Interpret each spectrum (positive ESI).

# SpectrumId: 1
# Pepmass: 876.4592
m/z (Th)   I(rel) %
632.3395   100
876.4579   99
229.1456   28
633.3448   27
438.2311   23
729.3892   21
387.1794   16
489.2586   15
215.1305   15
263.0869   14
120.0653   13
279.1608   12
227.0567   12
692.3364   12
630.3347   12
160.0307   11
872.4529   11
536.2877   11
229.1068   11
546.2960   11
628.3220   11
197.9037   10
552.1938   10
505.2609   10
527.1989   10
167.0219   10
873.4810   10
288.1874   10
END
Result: No annotation. Retention 3.7 min.

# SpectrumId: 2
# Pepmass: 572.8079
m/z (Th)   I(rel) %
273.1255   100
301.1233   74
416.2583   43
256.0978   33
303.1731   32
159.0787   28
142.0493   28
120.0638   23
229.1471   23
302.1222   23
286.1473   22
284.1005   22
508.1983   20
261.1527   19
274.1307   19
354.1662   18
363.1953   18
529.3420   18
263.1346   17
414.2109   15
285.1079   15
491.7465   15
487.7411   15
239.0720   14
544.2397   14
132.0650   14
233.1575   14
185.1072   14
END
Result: Unassigned. Retention 4.2 min.

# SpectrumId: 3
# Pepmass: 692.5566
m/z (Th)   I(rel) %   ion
184.0616   100
692.5601   17         C38H79NO7P+ precursor
185.0644   15
158.9541   9
242.8396   8
146.8948   8
548.5013   7          C35H66NO3+
125.1507   7
184.1010   7
253.0946   7
537.4813   7
226.9464   7
423.2157   7
176.0779   7
204.1304   6
310.2999   6
190.0054   6
551.5224   6
690.7883   6
329.2347   6
437.4051   6
161.0918   6
395.2384   6
186.0635   6
254.9704   6
313.2555   6
690.9000   6
319.2193   6
END
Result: A weak lead: PC O-30:0, C38H78NO7P, [M+H]+. A better scan would help confirm this. (p = 0.66). Retention 9.6 min.

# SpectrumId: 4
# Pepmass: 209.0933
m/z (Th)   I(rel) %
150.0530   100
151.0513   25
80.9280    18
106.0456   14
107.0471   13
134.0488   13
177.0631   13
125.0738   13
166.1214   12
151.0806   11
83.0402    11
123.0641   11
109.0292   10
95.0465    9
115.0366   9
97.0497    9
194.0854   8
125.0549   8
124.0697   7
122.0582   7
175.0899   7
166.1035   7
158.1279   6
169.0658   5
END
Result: Unknown. Retention 12.8 min.

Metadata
Sample origin: Homo sapiens
MS platform: maXis
Material: sputum
Method: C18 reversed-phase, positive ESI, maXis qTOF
Data set: Cross Sectional CF Sputum Samples
Keywords: cystic fibrosis, sputum
